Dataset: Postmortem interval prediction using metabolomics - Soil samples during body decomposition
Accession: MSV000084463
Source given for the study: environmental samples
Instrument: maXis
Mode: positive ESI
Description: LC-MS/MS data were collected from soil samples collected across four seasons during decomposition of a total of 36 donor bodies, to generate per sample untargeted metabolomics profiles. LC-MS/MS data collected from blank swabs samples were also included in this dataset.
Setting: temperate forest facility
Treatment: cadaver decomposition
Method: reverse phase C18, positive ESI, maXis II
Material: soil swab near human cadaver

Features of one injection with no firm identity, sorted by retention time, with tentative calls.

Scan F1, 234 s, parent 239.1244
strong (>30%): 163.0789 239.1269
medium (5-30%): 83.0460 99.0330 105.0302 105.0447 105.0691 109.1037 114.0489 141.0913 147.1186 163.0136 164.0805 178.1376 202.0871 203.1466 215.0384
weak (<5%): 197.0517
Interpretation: The ion is C13H19O4+. A better scan would help confirm this. Much of the strong signal is not assigned to this ion.

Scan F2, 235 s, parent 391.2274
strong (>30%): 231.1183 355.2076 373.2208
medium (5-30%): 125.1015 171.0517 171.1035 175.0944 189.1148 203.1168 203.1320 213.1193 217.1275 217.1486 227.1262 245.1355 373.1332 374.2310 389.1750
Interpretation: [M+H]+ of C15H30N6O6, probably OCCN(CCO)c1nc(N(CCO)CCO)nc(N(CCO)CCO)n1.
Peaks: 171.0517 C5H7N4O3+; 203.1168 C12H15N2O+ loss of C3H16N4O5; 213.1193 C5H17N4O5+ loss of C10H14N2O; 217.1275 C8H17N4O3+ loss of C7H14N2O3; 231.1183 C7H15N6O3+ loss of C8H16O3; 355.2076 C15H27N6O4+ loss of 2 H2O; 373.2208 C15H29N6O5+ loss of H2O
Chance of each structure for C15H30N6O6 [M+H]+: 0.71 OCCN(CCO)c1nc(N(CCO)CCO)nc(N(CCO)CCO)n1; 0.29 none of these

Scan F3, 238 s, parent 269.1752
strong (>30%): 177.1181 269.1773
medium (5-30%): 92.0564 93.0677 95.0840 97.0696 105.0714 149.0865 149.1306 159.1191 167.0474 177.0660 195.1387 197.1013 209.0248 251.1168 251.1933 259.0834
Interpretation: Tentative composition C15H25O4+. A better scan would help confirm this.

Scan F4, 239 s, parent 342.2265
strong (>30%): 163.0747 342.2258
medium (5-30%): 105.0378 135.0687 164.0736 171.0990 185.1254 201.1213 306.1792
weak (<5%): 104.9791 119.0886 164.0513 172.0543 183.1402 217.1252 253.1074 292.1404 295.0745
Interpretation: Tentative composition C18H32NO5+.
Peaks: 163.0747 C10H11O2+ loss of C8H21NO3; 342.2258 C18H32NO5+ (precursor)

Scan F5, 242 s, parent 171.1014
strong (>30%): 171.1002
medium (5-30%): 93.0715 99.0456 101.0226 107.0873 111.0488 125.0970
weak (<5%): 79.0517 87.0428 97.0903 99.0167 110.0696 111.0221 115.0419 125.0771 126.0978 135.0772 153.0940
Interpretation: C9H15O3+; most likely C9H14O3 as [M+H]+. No structure assigned. A better scan would help confirm this.
Peaks: 87.0428 C4H7O2+ loss of C5H8O; 93.0715 C7H9+ loss of C2H6O3; 99.0456 C5H7O2+ loss of C4H8O; 101.0226 C4H5O3+ loss of C5H10; 107.0873 C8H11+ loss of CH2O2 + H2O; 125.0970 C8H13O+ loss of CH2O2; 171.1002 C9H15O3+ (precursor)
Chance of each structure for C9H14O3 [M+H]+: 0.10 4-methoxy-2-propyl-2,3-dihydropyran-6-one, CCCC1CC(OC)=CC(=O)O1; 0.90 none of these

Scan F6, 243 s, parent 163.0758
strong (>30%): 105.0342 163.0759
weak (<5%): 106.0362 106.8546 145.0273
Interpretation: Tentative composition C10H11O2+. May be an in-source fragment.
Peaks: 105.0342 C7H5O+ loss of C3H6O; 163.0759 C10H11O2+ (precursor)

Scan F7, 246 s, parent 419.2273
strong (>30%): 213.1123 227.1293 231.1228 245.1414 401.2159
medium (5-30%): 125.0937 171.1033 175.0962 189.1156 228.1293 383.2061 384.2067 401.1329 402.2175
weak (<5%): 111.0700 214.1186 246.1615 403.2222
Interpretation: Tentative composition C20H35O9+.
Peaks: 171.1033 C9H15O3+; 175.0962 C8H15O4+; 213.1123 C11H17O4+; 227.1293 C12H19O4+ loss of C8H16O5; 231.1228 C11H19O5+ loss of C9H16O4; 383.2061 C20H31O7+ loss of 2 H2O; 401.2159 C20H33O8+ loss of H2O

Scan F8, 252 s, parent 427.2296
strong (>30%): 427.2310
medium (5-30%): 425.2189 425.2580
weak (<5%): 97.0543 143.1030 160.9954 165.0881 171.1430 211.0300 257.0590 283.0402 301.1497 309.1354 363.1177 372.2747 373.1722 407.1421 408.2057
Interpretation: The ion is C20H36NaO8+. Another ion of the same compound would help confirm this.

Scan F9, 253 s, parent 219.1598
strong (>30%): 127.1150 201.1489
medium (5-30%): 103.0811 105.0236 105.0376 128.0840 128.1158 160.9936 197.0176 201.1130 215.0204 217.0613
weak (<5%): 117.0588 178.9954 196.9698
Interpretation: Tentatively the lipid MG 8:0 (C11H22O4, [M+H]+).

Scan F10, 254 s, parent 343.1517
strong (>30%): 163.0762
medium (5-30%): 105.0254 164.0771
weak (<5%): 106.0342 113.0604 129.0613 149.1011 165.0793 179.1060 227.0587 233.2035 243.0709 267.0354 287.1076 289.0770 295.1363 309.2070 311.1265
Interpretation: [M+H]+ of C20H22O5; a weak lead is Di(propylene glycol) dibenzoate, CC(COCC(C)OC(=O)c1ccccc1)OC(=O)c1ccccc1 or something close to it.
Peaks: 163.0762 C10H11O2+ loss of C10H12O3
Chance of each structure for C20H22O5 [M+H]+: 0.46 Di(propylene glycol) dibenzoate, CC(COCC(C)OC(=O)c1ccccc1)OC(=O)c1ccccc1; 0.54 none of these

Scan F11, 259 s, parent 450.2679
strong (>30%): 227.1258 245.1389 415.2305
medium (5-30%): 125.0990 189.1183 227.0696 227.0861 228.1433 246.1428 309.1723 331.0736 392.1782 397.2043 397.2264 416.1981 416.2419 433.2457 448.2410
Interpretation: Tentative composition C21H40NO9+.
Peaks: 227.0696 C14H11O3+; 227.0861 C18H11+; 227.1258 C12H19O4+; 245.1389 C12H21O5+; 397.2264 C21H33O7+ loss of 2 H2O + NH3; 415.2305 C21H35O8+ loss of H2O + NH3; 433.2457 C21H37O9+ loss of NH3

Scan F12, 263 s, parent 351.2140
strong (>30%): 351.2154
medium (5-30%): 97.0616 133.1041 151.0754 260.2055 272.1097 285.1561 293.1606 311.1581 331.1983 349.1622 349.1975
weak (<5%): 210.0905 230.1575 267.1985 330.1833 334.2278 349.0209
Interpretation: Tentative composition C18H32NaO5+. Another ion of the same compound would help confirm this.

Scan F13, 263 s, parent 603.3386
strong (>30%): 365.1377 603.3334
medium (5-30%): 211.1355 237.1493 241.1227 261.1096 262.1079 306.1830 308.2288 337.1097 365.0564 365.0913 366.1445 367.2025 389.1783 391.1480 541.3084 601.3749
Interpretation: Tentative composition C30H51O12+. This spectrum alone may not be enough to confirm it.

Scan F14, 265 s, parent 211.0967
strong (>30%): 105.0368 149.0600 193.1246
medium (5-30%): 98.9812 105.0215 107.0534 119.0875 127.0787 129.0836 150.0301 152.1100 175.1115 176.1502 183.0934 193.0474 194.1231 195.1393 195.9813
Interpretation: Tentative composition C11H15O4+. A better scan would help confirm this.

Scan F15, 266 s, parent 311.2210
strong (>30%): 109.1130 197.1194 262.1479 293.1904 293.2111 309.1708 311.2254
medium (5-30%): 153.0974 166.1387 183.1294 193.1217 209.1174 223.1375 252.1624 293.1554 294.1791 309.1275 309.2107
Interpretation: The ion is C18H31O4+. A better scan would help confirm this. Much of the strong signal is not assigned to this ion.

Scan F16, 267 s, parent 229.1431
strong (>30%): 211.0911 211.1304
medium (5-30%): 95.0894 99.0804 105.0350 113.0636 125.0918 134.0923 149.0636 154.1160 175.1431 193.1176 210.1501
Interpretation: Tentative composition C12H21O4+. A better scan would help confirm this.

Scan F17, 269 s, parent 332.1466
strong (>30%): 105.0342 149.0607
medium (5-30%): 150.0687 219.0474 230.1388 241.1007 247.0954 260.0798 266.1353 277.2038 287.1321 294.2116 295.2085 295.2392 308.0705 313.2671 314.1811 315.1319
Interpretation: C18H22NO5+; most likely C18H18O5 as [M+NH4]+. No structure assigned. A better scan would help confirm this.
Peaks: 105.0342 C7H5O+; 149.0607 C9H9O2+ loss of C9H13NO3; 247.0954 C14H15O4+ loss of C4H7NO
Chance of each structure for C18H18O5 [M+NH4]+: 0.32 Diethylene glycol dibenzoate, O=C(OCCOCCOC(=O)c1ccccc1)c1ccccc1; 0.68 none of these

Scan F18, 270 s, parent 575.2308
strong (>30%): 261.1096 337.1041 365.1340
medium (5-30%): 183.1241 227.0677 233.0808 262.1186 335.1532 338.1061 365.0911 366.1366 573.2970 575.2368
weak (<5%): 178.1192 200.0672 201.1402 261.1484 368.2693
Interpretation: Tentative composition C31H36NaO9+. A better scan would help confirm this.

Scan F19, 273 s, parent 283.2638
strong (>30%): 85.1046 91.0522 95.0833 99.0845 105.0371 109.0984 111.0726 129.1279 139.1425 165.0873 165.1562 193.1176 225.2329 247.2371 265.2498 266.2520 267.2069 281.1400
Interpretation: Tentative composition C18H35O2+. A better scan would help confirm this.

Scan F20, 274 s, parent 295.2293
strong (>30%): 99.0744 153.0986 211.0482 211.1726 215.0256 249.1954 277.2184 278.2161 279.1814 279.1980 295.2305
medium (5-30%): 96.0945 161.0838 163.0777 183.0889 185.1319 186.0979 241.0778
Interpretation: Tentative composition C18H31O3+. A better scan would help confirm this. Much of the strong signal is not assigned to this ion.

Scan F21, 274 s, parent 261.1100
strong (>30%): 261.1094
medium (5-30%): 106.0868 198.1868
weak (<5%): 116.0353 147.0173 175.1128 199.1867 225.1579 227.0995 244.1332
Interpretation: Tentative composition C13H18NaO4+. Another ion of the same compound would help confirm this.

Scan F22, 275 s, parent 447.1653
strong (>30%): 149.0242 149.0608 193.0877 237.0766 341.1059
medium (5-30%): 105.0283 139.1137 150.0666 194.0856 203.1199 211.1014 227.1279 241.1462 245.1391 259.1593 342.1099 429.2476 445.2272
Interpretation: C23H27O9+; most likely C23H26O9 as [M+H]+. No structure assigned.
Peaks: 149.0242 C8H5O3+; 149.0608 C9H9O2+; 193.0877 C11H13O3+; 227.1279 C12H19O4+; 237.0766 C12H13O5+; 241.1462 C13H21O4+; 245.1391 C12H21O5+; 341.1059 C19H17O6+ loss of C4H10O3
Chance of each structure for C23H26O9 [M+H]+: 0.22 O=C(OCCOCCOC(=O)c1ccccc1C(=O)OCCOCCO)c1ccccc1 (in silico); 0.78 none of these

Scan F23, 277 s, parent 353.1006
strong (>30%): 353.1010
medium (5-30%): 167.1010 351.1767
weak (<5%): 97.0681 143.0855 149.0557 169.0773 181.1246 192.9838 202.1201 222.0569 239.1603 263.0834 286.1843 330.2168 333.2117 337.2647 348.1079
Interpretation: Tentative composition C18H18NaO6+. Another ion of the same compound would help confirm this.

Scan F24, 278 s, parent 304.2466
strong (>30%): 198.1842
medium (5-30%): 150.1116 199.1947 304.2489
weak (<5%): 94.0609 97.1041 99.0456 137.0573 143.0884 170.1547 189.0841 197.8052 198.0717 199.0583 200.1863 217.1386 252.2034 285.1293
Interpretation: C16H34NO4+; most likely C16H33NO4 as [M+H]+. No structure assigned. A better scan would help confirm this.
Peaks: 150.1116 C6H16NO3+ loss of C10H18O; 198.1842 C12H24NO+ loss of C4H10O3; 304.2489 C16H34NO4+ (precursor)
Chance of each structure for C16H33NO4 [M+H]+: 0.21 CCCCCCCCCC(=O)NCCOCCOCCO (in silico); 0.79 none of these

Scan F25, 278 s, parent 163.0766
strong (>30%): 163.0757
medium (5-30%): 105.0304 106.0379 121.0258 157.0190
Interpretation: The ion is C10H11O2+. A better scan would help confirm this.
